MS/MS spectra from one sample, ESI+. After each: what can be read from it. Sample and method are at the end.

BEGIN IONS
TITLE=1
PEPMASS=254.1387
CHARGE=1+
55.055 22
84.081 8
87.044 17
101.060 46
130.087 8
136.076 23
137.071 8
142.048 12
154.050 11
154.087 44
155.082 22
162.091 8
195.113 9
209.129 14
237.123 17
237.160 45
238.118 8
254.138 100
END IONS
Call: Ion formula probably C13H20NO4+. Confidence 0.59. RT 32 s.

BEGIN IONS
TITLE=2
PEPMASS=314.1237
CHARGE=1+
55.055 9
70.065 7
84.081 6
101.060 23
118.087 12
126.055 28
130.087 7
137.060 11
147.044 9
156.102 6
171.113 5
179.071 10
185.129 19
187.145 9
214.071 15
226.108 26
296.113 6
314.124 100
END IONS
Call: Ion C14H20NO7+, likely [M+H]+ of C14H19NO7; structure open. A better scan would help confirm this. Confidence 0.78. RT 32 s.
Candidates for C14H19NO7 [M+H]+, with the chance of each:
O=C(O)C(Cc1ccc(O)cc1)NCC1(O)OCC(O)C1O (in silico) (0.09)
O=C(O)C(Cc1ccc(O)cc1)NCC(=O)C(O)C(O)CO (in silico) (0.04)
something else (0.87)

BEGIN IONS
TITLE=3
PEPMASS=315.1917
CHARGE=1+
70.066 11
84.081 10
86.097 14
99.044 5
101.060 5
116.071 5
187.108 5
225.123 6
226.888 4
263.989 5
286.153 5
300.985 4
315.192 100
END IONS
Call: Ion formula probably C15H27N2O5+. Another ion of the same compound would help confirm this. Confidence 0.62. RT 49 s.

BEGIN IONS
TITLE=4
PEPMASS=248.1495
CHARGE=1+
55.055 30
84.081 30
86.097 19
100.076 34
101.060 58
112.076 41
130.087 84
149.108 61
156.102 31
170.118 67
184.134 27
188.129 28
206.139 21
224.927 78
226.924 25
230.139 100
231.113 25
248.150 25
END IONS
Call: Ion C11H22NO5+, likely [M+H]+ of C11H21NO5; structure open. Confidence 0.90. RT 60 s.

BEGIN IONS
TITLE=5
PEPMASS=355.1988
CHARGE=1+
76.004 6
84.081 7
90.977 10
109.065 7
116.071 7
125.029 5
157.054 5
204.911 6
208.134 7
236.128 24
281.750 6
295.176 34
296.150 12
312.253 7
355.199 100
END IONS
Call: By mass alone: 116.071 C5H10NO2+, 109.065 C7H9O+, 84.081 C5H10N+. Possible markers: 84.081 (lysine or pipecolate immonium). RT 78 s.

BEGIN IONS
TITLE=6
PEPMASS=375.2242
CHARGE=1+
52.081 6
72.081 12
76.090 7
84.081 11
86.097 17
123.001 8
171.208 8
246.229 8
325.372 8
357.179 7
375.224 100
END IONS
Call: Ion formula probably C16H31N4O6+. Another ion of the same compound would help confirm this. RT 63 s.

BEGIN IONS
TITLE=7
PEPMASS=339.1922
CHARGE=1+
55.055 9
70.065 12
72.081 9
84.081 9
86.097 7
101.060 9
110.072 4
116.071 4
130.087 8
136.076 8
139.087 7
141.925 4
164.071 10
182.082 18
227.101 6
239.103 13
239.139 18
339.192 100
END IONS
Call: Ion formula probably C17H27N2O5+. This spectrum alone may not be enough to confirm it. Confidence 0.63. RT 118 s.

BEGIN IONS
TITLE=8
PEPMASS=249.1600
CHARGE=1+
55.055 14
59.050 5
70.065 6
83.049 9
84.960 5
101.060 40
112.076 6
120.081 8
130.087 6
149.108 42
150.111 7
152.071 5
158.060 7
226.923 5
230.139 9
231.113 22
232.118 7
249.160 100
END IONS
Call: Ion formula probably C14H21N2O2+. Another ion of the same compound would help confirm this. Confidence 0.87. RT 56 s.

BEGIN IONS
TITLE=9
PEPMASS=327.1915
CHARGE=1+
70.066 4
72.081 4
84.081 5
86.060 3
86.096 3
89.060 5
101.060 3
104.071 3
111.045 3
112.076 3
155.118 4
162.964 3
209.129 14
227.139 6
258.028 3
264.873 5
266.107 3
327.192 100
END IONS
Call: Ion formula probably C16H27N2O5+. Confidence 0.51. RT 54 s.
Candidates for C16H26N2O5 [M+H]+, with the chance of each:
CC(C)(C)OC(=O)N1CCC(C(=O)N2CCCC2C(=O)O)CC1 (0.31)
CC(C)(C)OC(=O)N1CCCC1C(=O)N1CCC(C(=O)O)CC1 (0.04)
something else (0.65)

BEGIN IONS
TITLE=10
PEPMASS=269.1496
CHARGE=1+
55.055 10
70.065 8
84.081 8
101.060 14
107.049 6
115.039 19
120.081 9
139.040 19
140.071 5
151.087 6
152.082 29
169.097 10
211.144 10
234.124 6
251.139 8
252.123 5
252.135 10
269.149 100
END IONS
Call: Losses from the precursor: NH3 to 252.123, H2O to 251.139. By mass alone: 139.040 C7H7O3+, 120.081 C8H10N+, 115.039 C5H7O3+, 107.049 C7H7O+, 101.060 C5H9O2+, 84.081 C5H10N+, 70.065 C4H8N+, 55.055 C4H7+. Possible markers: 120.081 (phenylalanine immonium), 84.081 (lysine or pipecolate immonium), 70.065 (proline immonium). RT 48 s.

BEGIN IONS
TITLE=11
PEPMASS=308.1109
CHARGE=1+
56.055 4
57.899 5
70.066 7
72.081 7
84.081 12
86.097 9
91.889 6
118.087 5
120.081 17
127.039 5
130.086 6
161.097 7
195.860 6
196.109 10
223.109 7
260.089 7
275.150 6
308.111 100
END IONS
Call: Ion formula probably C13H19NNaO6+. Another ion of the same compound would help confirm this. Confidence 0.68. RT 72 s.

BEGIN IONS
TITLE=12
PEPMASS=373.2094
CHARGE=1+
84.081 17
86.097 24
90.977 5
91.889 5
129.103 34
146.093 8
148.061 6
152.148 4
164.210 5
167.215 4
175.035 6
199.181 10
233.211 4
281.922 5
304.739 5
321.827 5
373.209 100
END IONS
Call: Candidate ion formulas, none certain: C16H29N4O6+ (score 0.12, explains 61%). By mass alone: 148.061 C5H10NO4+, 146.093 C5H12N3O2+, 129.103 C6H13N2O+, 86.097 C5H12N+, 84.081 C5H10N+. Possible markers: 86.097 (leucine or isoleucine immonium), 84.081 (lysine or pipecolate immonium). RT 88 s.

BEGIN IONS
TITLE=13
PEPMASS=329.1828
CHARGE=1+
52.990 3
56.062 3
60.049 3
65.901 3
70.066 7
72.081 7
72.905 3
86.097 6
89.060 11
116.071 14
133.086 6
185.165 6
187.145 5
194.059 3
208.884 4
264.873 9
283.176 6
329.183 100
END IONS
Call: By mass alone: 133.086 C6H13O3+, 116.071 C5H10NO2+, 89.060 C4H9O2+, 86.097 C5H12N+, 72.081 C4H10N+, 70.066 C4H8N+. Possible markers: 133.086 (polyethylene glycol unit), 89.060 (polyethylene glycol unit), 86.097 (leucine or isoleucine immonium). RT 111 s.

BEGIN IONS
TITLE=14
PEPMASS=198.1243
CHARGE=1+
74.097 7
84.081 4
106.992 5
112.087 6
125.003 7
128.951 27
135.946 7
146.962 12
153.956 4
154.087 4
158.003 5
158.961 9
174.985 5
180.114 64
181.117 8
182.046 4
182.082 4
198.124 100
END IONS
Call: Ion formula probably C9H16N3O2+. RT 57 s.

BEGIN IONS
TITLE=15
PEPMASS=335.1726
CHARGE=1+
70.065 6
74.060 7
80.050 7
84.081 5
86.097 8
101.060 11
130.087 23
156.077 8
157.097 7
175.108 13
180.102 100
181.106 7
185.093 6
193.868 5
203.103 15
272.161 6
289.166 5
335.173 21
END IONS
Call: Candidate ion formulas, none certain: C16H23N4O4+ (score 0.33, explains 89%). By mass alone: 156.077 C6H10N3O2+, 130.087 C6H12NO2+, 101.060 C5H9O2+, 86.097 C5H12N+, 84.081 C5H10N+, 80.050 C5H6N+, 74.060 C3H8NO+, 70.065 C4H8N+. RT 61 s.

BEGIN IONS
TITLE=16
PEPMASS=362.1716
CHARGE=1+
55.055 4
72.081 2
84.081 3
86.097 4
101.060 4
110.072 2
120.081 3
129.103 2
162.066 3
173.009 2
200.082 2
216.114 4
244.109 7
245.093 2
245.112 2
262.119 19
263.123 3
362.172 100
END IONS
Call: Candidate ion formulas, none certain: C18H24N3O5+ (score 0.59, explains 83%). The first would be C18H23N3O5 as [M+H]+. Losses from the precursor: C6H10O4 to 216.114. By mass alone: 129.103 C6H13N2O+, 120.081 C8H10N+, 110.072 C5H8N3+, 101.060 C5H9O2+, 86.097 C5H12N+, 84.081 C5H10N+, 72.081 C4H10N+, 55.055 C4H7+. Possible markers: 120.081 (phenylalanine immonium), 86.097 (leucine or isoleucine immonium), 84.081 (lysine or pipecolate immonium). RT 118 s.

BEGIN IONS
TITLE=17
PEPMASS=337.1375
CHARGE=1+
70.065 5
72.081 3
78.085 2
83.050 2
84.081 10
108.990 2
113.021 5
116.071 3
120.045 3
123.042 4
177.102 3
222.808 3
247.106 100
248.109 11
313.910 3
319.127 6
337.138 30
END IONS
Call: Ion C14H22N2NaO6+, likely [M+Na]+ of C14H22N2O6; structure open. Confidence 0.86. RT 42 s.

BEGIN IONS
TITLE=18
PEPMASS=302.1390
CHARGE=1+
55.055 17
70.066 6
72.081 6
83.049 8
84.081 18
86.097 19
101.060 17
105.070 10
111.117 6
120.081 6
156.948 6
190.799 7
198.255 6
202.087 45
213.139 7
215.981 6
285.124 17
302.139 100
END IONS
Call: Ion formula probably C17H20NO4+. This spectrum alone may not be enough to confirm it. Confidence 0.82. RT 68 s.
Candidates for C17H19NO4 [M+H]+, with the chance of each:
CC(=O)C(=Cc1ccc2c(c1)OCO2)C(=O)N1CCCCC1 (in silico) (0.11)
something else (0.89)

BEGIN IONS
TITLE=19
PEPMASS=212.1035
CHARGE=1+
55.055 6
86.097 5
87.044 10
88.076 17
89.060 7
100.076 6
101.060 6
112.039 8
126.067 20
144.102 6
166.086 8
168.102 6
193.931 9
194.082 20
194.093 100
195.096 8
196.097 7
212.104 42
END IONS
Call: Ion C9H14N3O3+, likely [M+H]+ of C9H13N3O3; structure open. A better scan would help confirm this. Confidence 0.75. RT 55 s.

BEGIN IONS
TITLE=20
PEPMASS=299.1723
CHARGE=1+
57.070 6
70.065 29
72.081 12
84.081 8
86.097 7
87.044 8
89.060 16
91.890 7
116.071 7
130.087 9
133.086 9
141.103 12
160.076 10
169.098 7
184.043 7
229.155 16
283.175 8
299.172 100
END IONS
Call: Ion formula probably C13H23N4O4+. Another ion of the same compound would help confirm this. Confidence 0.66. RT 63 s.

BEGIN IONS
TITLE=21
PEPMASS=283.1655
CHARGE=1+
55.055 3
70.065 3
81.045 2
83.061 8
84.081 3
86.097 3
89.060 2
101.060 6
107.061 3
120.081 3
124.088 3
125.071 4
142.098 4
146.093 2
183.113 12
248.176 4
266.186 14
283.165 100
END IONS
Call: Ion formula probably C14H23N2O4+. Another ion of the same compound would help confirm this. Confidence 0.69. RT 39 s.

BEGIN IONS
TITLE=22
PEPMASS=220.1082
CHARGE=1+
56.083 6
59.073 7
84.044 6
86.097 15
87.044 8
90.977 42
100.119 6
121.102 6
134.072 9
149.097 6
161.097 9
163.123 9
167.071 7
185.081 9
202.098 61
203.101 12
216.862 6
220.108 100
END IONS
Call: [M+H]+ of C11H13N3O2; best candidate, uncertain: 4-(1H-benzimidazol-2-ylamino)butanoic acid, O=C(O)CCCNc1nc2ccccc2[nH]1. RT 117 s.

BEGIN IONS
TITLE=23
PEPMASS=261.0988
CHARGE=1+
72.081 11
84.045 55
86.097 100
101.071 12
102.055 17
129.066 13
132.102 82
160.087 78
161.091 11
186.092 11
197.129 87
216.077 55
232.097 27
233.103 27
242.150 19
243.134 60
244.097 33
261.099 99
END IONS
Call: Losses from the precursor: CO to 233.103, CH3NO to 216.077. By mass alone: 160.087 C9H10N3+, 132.102 C6H14NO2+, 129.066 C5H9N2O2+, 102.055 C4H8NO2+, 101.071 C4H9N2O+, 86.097 C5H12N+, 84.045 C4H6NO+, 72.081 C4H10N+. Possible markers: 86.097 (leucine or isoleucine immonium), 84.045 (glutamate or glutamine fragment). RT 38 s.

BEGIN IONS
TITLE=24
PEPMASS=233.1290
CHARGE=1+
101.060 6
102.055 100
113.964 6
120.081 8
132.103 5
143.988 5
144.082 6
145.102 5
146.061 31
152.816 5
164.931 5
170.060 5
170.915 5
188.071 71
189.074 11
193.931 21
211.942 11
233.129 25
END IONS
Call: [M+H]+ of C13H16N2O2; best candidate, uncertain: 2-(dimethylamino)-3-(1H-indol-3-yl)propanoic acid, CN(C)C(Cc1c[nH]c2ccccc12)C(=O)O. Confidence 0.70. RT 88 s.
Candidates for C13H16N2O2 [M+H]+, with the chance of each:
2-(dimethylamino)-3-(1H-indol-3-yl)propanoic acid, CN(C)C(Cc1c[nH]c2ccccc12)C(=O)O (0.70)
something else (0.30)

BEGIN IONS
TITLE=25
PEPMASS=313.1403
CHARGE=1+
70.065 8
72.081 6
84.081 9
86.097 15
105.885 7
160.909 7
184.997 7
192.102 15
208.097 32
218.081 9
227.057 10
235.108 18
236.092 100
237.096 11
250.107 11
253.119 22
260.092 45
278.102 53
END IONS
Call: Ion C14H21N2O6+, likely [M+H]+ of C14H20N2O6; structure open. Confidence 0.80. RT 84 s.

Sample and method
Sample origin: Homo sapiens
MS platform: Q Exactive
Preparation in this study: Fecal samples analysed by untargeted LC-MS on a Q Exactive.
Clinical group: inflammatory bowel disease
Material: feces
Title: IBD Stool Samples Metabolomics
Keywords: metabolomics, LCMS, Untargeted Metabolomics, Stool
